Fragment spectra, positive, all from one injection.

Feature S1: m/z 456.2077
69.0342 56 C4H5O+
69.0706 91 C5H9+
70.0659 24
72.0816 15
81.0341 30 C5H5O+
84.0813 20
85.0290 100 C4H5O2+
86.0970 44
95.0861 10 C7H11+
97.0289 31 C5H5O2+
97.0654 12 C6H9O+
99.0444 14 C5H7O2+
109.0288 22 C6H5O2+
115.0759 22 C6H11O2+
123.0076 13
127.0391 69 C6H7O3+
145.0496 31 C6H9O4+
149.0960 11 C10H13O+
169.0125 17
209.0442 35 C10H9O5+
241.1071 41 C12H17O5+
259.1176 82 C12H19O6+
Result: Ion formula probably C18H34NO12+. Estimated probability 0.88. CE 27.5.

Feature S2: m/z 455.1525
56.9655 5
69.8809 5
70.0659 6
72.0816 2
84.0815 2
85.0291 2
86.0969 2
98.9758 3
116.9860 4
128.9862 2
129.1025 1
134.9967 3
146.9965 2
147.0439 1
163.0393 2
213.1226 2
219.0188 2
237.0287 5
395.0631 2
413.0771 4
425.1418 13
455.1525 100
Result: Small ions: 129.1025 C6H13N2O+, 86.0969 C5H12N+. Possible markers: 86.0969 (leucine or isoleucine immonium). CE 27.5.

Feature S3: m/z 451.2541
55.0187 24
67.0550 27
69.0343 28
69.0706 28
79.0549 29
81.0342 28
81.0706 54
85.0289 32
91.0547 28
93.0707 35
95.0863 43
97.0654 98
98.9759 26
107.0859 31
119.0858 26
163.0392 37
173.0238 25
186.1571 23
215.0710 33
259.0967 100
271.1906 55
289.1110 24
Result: Precursor loses C6H12O6 to 271.1906. Small ions: 119.0858 C9H11+, 107.0859 C8H11+, 97.0654 C6H9O+, 91.0547 C7H7+, 85.0289 C4H5O2+, 79.0549 C6H7+. Possible markers: 91.0547 (benzyl or tropylium). CE 27.5.

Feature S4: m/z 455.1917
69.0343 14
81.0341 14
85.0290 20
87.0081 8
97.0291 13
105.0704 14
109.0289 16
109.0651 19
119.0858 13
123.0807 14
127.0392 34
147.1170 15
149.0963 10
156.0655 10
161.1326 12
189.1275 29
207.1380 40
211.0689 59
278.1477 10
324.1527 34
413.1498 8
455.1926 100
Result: Small ions: 161.1326 C12H17+, 156.0655 C7H10NO3+, 149.0963 C10H13O+, 147.1170 C11H15+, 127.0392 C6H7O3+, 123.0807 C8H11O+, 119.0858 C9H11+, 109.0651 C7H9O+, 109.0289 C6H5O2+, 105.0704 C8H9+, 97.0291 C5H5O2+, 87.0081 C3H3O3+, 85.0290 C4H5O2+, 81.0341 C5H5O+. CE 27.5.

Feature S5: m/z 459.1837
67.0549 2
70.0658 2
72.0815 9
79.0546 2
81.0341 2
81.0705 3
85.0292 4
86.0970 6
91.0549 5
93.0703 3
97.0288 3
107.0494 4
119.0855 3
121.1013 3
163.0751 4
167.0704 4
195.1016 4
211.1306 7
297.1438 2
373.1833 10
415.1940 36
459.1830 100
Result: Precursor loses CO2 to 415.1940, C3H2O3 to 373.1833. Small ions: 121.1013 C9H13+, 119.0855 C9H11+, 107.0494 C7H7O+, 97.0288 C5H5O2+, 93.0703 C7H9+, 91.0549 C7H7+, 86.0970 C5H12N+, 81.0705 C6H9+, 81.0341 C5H5O+, 79.0546 C6H7+, 70.0658 C4H8N+, 67.0549 C5H7+. Possible markers: 91.0549 (benzyl or tropylium), 86.0970 (leucine or isoleucine immonium). CE 27.5.

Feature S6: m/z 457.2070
67.0551 21 C5H7+
81.0706 36 C6H9+
93.0704 40 C7H9+
95.0861 52 C7H11+
105.0703 41 C8H9+
107.0860 43 C8H11+
109.0288 18 C6H5O2+
109.1016 46 C8H13+
119.0858 40 C9H11+
121.1014 33 C9H13+
131.0858 19 C10H11+
133.1012 31 C10H13+
145.1014 20 C11H13+
147.1171 25 C11H15+
149.1325 25 C11H17+
151.1120 25 C10H15O+
159.1169 20 C12H15+
161.1326 37 C12H17+
173.1325 24 C13H17+
191.1431 57 C13H19O+
209.1537 100 C13H21O2+
439.3580 27
Result: Ion formula probably C22H33O10+. Estimated probability 0.68. CE 27.5.

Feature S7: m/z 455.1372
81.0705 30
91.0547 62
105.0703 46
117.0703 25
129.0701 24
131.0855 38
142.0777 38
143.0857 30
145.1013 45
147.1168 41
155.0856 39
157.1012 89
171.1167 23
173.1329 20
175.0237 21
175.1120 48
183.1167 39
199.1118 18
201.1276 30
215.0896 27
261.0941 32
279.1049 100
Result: Precursor loses C6H8O6 to 279.1049. Small ions: 173.1329 C13H17+, 157.1012 C12H13+, 155.0856 C12H11+, 147.1168 C11H15+, 145.1013 C11H13+, 143.0857 C11H11+, 131.0855 C10H11+, 129.0701 C10H9+, 117.0703 C9H9+, 105.0703 C8H9+, 91.0547 C7H7+, 81.0705 C6H9+. Possible markers: 91.0547 (benzyl or tropylium). Ranked ion formulas (unconfirmed): C21H27O9S+, score 0.49. CE 27.5.

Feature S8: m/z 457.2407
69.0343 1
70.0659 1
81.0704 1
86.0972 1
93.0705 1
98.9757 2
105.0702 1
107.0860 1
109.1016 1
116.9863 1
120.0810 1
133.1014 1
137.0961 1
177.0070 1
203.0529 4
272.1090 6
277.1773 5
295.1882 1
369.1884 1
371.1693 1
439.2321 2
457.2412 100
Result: Precursor loses H2O to 439.2321, C6H10O5 to 295.1882, C6H12O6 to 277.1773. Small ions: 137.0961 C9H13O+, 133.1014 C10H13+, 120.0810 C8H10N+, 109.1016 C8H13+, 107.0860 C8H11+, 105.0702 C8H9+, 93.0705 C7H9+, 81.0704 C6H9+. Possible markers: 120.0810 (phenylalanine immonium). CE 27.5.

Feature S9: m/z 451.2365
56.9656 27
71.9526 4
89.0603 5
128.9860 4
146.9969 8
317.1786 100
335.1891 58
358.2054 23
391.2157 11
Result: Precursor loses C2H4O2 to 391.2157. Small ions: 89.0603 C4H9O2+. CE 27.5.

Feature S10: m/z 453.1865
69.0343 7 C4H5O+
85.0290 8 C4H5O2+
97.0290 4 C5H5O2+
138.0913 4 C8H12NO+
140.0708 4 C7H10NO2+
154.0500 4 C7H8NO3+
154.0861 3
228.1021 12 C14H14NO2+
242.1046 4
243.1125 6 C14H15N2O2+
245.1285 8 C14H17N2O2+
246.1126 5 C14H16NO3+
255.1132 4 C15H15N2O2+
273.1232 13 C15H17N2O3+
274.1074 5 C15H16NO4+
291.1338 100 C15H19N2O4+
Result: Ion formula probably C21H29N2O9+. Estimated probability 0.63. CE 27.5.

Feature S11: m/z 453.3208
55.0551 21 C4H7+
56.9656 23
67.0550 45 C5H7+
69.0707 19 C5H9+
79.0549 32 C6H7+
81.0706 100 C6H9+
83.0862 14 C6H11+
91.0548 34 C7H7+
93.0704 33 C7H9+
95.0861 97 C7H11+
97.0652 16 C6H9O+
105.0703 34 C8H9+
119.0858 47 C9H11+
121.1017 14 C9H13+
133.1013 38 C10H13+
135.1169 19 C10H15+
161.1325 81 C12H17+
179.1431 91 C12H19O+
319.1941 29
337.2048 88
360.2207 17
375.2885 20
Result: Ion C26H45O6+, likely [M+H]+ of C26H44O6; structure open. Estimated probability 0.82. CE 27.5.

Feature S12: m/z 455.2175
95.0498 5 C6H7O+
105.0339 100 C7H5O+
190.1227 40 C12H16NO+
218.1176 24 C13H16NO2+
Result: Ion formula probably C25H31N2O6+. Estimated probability 0.80. CE 27.5.

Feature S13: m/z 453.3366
81.0706 69 C6H9+
93.0704 60 C7H9+
95.0861 97 C7H11+
105.0703 70 C8H9+
107.0860 74 C8H11+
109.1016 48 C8H13+
119.0858 83 C9H11+
121.1015 54 C9H13+
131.0856 40 C10H11+
133.1013 72 C10H13+
145.1012 71 C11H13+
147.1169 46 C11H15+
157.1013 41 C12H13+
159.1170 64 C12H15+
161.1327 50 C12H17+
171.1169 43 C13H15+
173.1327 50 C13H17+
187.1484 57 C14H19+
247.1696 44 C16H23O2+
287.0552 100
435.3268 50 C30H43O2+ loss of H2O
453.3367 96 C30H45O3+ precursor
Result: Ion formula C30H45O3+; adduct and structure open. Likely class: Prenol lipids. Estimated probability 1.00. CE 27.5.

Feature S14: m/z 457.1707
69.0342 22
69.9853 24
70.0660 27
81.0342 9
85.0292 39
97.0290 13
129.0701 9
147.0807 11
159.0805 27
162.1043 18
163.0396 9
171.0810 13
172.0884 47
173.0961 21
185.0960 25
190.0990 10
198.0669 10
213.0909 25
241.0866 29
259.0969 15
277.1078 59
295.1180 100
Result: Precursor loses C6H10O5 to 295.1180, C6H12O6 to 277.1078. Small ions: 173.0961 C12H13O+, 159.0805 C11H11O+, 129.0701 C10H9+, 97.0290 C5H5O2+. CE 27.5.

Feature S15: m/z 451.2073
69.0342 5 C4H5O+
70.0660 4 C4H8N+
72.0814 9 C4H10N+
85.0290 8 C4H5O2+
86.0971 4 C5H12N+
97.0290 5 C5H5O2+
118.0655 4
120.0810 38 C8H10N+
124.0757 5 C7H10NO+
136.0756 20 C8H10NO+
148.0757 10 C9H10NO+
161.0600 6 C10H9O2+
164.0707 14 C9H10NO2+
213.1029 4
214.1091 6
215.1186 6 C13H15N2O+
215.1544 4
226.1226 5 C15H16NO+
228.1253 8
243.1492 59 C15H19N2O+
271.1441 100 C16H19N2O2+
289.1545 77 C16H21N2O3+
Result: Ion C22H31N2O8+, likely [M+H]+ of C22H30N2O8; structure open. Estimated probability 0.77. CE 27.5.

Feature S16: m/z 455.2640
55.0552 29 C4H7+
69.0343 30 C4H5O+
81.0706 60 C6H9+
85.0290 33 C4H5O2+
93.0706 41 C7H9+
95.0863 48 C7H11+
97.0653 26 C6H9O+
105.0704 39 C8H9+
107.0859 57 C8H11+
109.1016 32 C8H13+
119.0858 44 C9H11+
121.1013 36 C9H13+
123.0805 42 C8H11O+
133.1015 34 C10H13+
135.0806 54 C9H11O+
137.0961 27 C9H13O+
145.1015 35 C11H13+
147.1168 26 C11H15+
165.0907 33 C10H13O2+
275.2008 72 C18H27O2+
293.2121 44 C18H29O3+
411.1995 100
Result: Ion formula probably C24H39O8+. Estimated probability 0.78. CE 27.5.

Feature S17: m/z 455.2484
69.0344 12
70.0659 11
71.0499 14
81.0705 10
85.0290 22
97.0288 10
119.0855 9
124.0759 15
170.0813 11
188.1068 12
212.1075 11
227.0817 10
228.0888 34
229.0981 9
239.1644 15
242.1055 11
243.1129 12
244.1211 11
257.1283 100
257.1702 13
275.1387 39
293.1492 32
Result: Small ions: 170.0813 C8H12NO3+, 124.0759 C7H10NO+, 119.0855 C9H11+, 97.0288 C5H5O2+, 85.0290 C4H5O2+, 81.0705 C6H9+. CE 27.5.

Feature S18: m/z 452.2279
55.0551 12 C4H7+
56.9657 9
67.0550 17 C5H7+
69.0342 28 C4H5O+
69.0707 11 C5H9+
79.0548 12 C6H7+
81.0706 29 C6H9+
85.0290 11 C4H5O2+
91.0547 10 C7H7+
93.0704 11 C7H9+
95.0860 30 C7H11+
97.0289 17 C5H5O2+
97.0652 15 C6H9O+
105.0703 12 C8H9+
115.0392 9 C5H7O3+
119.0857 13 C9H11+
124.0395 100 C6H6NO2+
133.1015 9 C10H13+
161.1324 20 C12H17+
179.1430 11 C12H19O+
260.1004 10
311.1847 19
Result: Ion formula probably C23H34NO8+. Estimated probability 0.70. CE 27.5.

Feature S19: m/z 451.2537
67.0551 17 C5H7+
69.0706 10 C5H9+
77.0089 7
79.0548 8 C6H7+
81.0706 34 C6H9+
85.0289 8 C4H5O2+
91.0547 8 C7H7+
95.0195 9
95.0861 30 C7H11+
97.0654 20 C6H9O+
119.0858 11 C9H11+
121.1016 9 C9H13+
133.1014 8 C10H13+
161.1326 25 C12H17+
179.1433 26 C12H19O+
237.1337 38 C10H21O6+
243.1443 11
255.1441 100 C10H23O7+
259.0966 15
271.1214 10
271.1899 45
273.1541 15
Result: Ion formula probably C21H39O10+. Estimated probability 0.57. CE 27.5.
Ranked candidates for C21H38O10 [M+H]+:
- Atractyloside B, CC(C)(OC1OC(CO)C(O)C(O)C1O)C1CCC(O)(CO)C2CC(O)C(C)(O)C2C1: 0.13
- Dictamnoside D, CC(C)(O)C1CCC2(CO)C(O)CCC(C)(O)C2C1OC1OC(CO)C(O)C(O)C1O: 0.06
- none of these: 0.81

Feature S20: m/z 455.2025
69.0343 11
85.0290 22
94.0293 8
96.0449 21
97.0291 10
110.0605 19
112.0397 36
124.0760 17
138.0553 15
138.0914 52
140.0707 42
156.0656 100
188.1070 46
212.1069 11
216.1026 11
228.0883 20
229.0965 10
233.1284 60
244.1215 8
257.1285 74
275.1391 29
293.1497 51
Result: Precursor loses C6H10O5 to 293.1497, C6H12O6 to 275.1391. Ranked ion formulas (unconfirmed): C21H31N2O9+, score 0.53. Assuming C21H31N2O9+: fragments: 293.1497 C15H21N2O4+, 275.1391 C15H19N2O3+, 257.1285 C15H17N2O2+, 233.1284 C13H17N2O2+, 216.1026 C13H14NO2+, 212.1069 C14H14NO+, 188.1070 C12H14NO+, 156.0656 C7H10NO3+, 140.0707 C7H10NO2+, 138.0914 C8H12NO+, 138.0553 C7H8NO2+, 124.0760 C7H10NO+, 112.0397 C5H6NO2+, 110.0605 C6H8NO+, 97.0291 C5H5O2+, 96.0449 C5H6NO+, 94.0293 C5H4NO+, 85.0290 C4H5O2+, 69.0343 C4H5O+. CE 27.5.

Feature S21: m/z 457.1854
70.0175 3
153.0182 24 C7H5O4+
265.0505 4
297.0395 23 C16H9O6+
298.0471 24 C16H10O6+•
299.0547 10
311.0549 100 C17H11O6+
323.0553 6
324.0632 3
381.1333 92 C22H21O6+ loss of C3H8O2
382.1365 3
425.1593 40 C24H25O7+ loss of CH4O
457.1860 23 C25H29O8+ precursor
Result: Ion formula probably C25H29O8+. Estimated probability 0.77. CE 27.5.

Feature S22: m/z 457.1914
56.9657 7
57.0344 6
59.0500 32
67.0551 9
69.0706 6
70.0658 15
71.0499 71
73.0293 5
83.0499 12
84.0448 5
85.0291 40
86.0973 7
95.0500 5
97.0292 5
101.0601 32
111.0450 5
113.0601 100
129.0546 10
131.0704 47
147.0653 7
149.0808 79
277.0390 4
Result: Small ions: 149.0808 C6H13O4+, 147.0653 C6H11O4+, 131.0704 C6H11O3+, 129.0546 C6H9O3+, 113.0601 C6H9O2+, 101.0601 C5H9O2+, 85.0291 C4H5O2+. CE 27.5.

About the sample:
Study organism: Taraxacum mongolicum
Mass spectrometer: Q Exactive
Dataset: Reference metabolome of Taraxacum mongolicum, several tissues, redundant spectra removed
